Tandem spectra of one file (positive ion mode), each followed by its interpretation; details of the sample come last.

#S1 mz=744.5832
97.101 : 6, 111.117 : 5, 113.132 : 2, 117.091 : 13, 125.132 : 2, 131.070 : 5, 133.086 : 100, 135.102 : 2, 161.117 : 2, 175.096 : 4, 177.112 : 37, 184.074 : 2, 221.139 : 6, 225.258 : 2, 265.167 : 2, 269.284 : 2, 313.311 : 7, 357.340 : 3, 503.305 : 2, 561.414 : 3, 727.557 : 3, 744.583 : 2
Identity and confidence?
[M+NH4]+ of C38H78O12; a weak lead is CCCCCCCCCCCCCCCCOCCOCCOCCOCCOCCOCCOCCOCCOCCOCCOCCO or something close to it. (p = 0.62). Retention 9.8 min.
Fragment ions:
m/z 97.101 C7H13+
m/z 111.117 C8H15+
m/z 117.091 C6H13O2+
m/z 131.070 C6H11O3+
m/z 133.086 C6H13O3+
m/z 177.112 C8H17O4+
m/z 221.139 C10H21O5+
m/z 313.311 C20H41O2+
m/z 744.583 precursor
Ranked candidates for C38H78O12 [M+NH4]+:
CCCCCCCCCCCCCCCCOCCOCCOCCOCCOCCOCCOCCOCCOCCOCCOCCO (0.62)
none of these (0.38)

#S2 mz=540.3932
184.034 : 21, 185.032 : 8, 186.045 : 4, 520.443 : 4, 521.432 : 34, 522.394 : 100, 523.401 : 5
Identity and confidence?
Tentative composition C27H57NO7P+. The selected precursor is its M+2 isotope peak. Retention 10.0 min.

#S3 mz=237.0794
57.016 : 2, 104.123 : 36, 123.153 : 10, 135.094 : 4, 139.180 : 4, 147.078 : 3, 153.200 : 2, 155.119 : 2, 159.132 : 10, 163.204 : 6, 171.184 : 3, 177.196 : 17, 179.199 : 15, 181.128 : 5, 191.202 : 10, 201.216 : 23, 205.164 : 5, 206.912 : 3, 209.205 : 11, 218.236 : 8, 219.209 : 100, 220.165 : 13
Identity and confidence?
Tentative composition C12H14ClN2O+. A better scan would help confirm this. Much of the strong signal is not assigned to this ion. Retention 10.0 min.

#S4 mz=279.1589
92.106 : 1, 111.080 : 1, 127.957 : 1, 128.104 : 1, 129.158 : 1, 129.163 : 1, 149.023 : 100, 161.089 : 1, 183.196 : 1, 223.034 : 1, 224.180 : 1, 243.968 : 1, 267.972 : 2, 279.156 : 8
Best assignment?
Ion C16H23O4+, likely [M+H]+ of C16H22O4; structure open. (p = 0.87). Retention 10.1 min.
Fragment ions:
m/z 149.023 C8H5O3+
Ranked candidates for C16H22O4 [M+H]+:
Diisobutyl phthalate, CC(C)COC(=O)c1ccccc1C(=O)OCC(C)C (0.13)
Octyl hydrogen phthalate, CCCCCCCCOC(=O)c1ccccc1C(=O)O (0.08)
Dibutyl phthalate, CCCCOC(=O)c1ccccc1C(=O)OCCCC (0.08)
none of these (0.71)

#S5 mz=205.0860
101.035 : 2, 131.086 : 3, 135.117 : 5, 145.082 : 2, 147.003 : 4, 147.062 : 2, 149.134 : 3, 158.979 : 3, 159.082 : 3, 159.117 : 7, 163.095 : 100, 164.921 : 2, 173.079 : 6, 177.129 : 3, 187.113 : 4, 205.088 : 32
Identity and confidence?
Tentative composition C12H13O3+. A better scan would help confirm this. Retention 10.1 min.

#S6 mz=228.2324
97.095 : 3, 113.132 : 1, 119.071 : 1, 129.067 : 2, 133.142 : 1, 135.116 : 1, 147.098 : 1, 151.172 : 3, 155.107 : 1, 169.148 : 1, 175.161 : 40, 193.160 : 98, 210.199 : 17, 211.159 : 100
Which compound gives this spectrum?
Tentative composition C14H30NO+. A better scan would help confirm this. Much of the strong signal is not assigned to this ion. Retention 10.1 min.

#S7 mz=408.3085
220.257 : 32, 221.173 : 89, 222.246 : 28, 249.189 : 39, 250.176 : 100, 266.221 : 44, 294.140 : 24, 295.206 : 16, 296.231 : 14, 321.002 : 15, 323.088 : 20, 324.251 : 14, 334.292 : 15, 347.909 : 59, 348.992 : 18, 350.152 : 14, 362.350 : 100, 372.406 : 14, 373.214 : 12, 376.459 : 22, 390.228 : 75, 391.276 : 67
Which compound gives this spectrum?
Tentative composition C22H43NNaO4+. A better scan would help confirm this. Retention 10.3 min.

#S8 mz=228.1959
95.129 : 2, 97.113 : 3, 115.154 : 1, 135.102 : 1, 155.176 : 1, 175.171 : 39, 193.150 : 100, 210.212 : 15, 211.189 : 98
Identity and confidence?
The ion is C13H26NO2+. Much of the strong signal is not assigned to this ion. Retention 10.3 min.

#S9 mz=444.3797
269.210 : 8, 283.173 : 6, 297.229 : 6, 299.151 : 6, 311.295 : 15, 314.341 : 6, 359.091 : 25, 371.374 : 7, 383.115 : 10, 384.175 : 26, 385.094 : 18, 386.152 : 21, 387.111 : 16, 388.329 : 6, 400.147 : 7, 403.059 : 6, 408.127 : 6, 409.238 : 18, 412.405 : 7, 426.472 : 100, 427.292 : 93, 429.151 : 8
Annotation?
Likely siloxane background ion. A better scan would help confirm this. (p = 0.93). Retention 10.4 min.

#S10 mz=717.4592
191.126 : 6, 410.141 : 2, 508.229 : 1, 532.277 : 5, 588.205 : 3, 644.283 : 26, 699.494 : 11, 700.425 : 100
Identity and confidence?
Tentative composition C42H61N4O6+. A better scan would help confirm this. Retention 10.5 min.

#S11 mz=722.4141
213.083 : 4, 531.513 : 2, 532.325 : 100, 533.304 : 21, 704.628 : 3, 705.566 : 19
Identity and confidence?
Tentative composition C42H57N3NaO6+. A better scan would help confirm this. Retention 10.6 min.

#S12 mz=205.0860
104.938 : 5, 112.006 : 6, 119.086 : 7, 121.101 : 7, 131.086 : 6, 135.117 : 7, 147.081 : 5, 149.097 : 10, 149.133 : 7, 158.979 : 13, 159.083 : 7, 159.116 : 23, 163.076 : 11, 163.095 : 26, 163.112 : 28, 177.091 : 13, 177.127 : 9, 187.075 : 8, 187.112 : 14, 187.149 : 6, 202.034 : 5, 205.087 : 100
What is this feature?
Tentative composition C12H13O3+. A better scan would help confirm this. Retention 10.8 min.

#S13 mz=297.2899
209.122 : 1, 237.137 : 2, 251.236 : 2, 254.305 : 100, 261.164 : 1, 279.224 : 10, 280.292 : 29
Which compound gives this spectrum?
The ion is C18H37N2O+. A better scan would help confirm this. Much of the strong signal is not assigned to this ion. Retention 10.8 min.

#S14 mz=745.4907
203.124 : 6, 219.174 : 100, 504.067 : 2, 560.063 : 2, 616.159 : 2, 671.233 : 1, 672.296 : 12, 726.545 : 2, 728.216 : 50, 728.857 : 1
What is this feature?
Ion C44H65N4O6+, likely [M+NH4]+ of C44H61N3O6; structure open. Another ion of the same compound would help confirm this. (p = 0.70). Retention 11.1 min.
Fragment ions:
m/z 219.174 C15H23O+

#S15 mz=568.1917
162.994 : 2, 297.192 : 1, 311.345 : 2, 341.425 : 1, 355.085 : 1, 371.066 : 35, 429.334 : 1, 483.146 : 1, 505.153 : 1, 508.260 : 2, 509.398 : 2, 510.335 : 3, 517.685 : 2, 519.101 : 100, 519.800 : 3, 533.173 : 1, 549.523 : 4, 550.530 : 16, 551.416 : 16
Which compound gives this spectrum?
Likely siloxane background ion. A better scan would help confirm this. (p = 0.93). Retention 11.1 min.

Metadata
Instrument: LTQ Velos ETD
Run type: pooled QC
Method: lipidomics LC-MS/MS positive mode
Data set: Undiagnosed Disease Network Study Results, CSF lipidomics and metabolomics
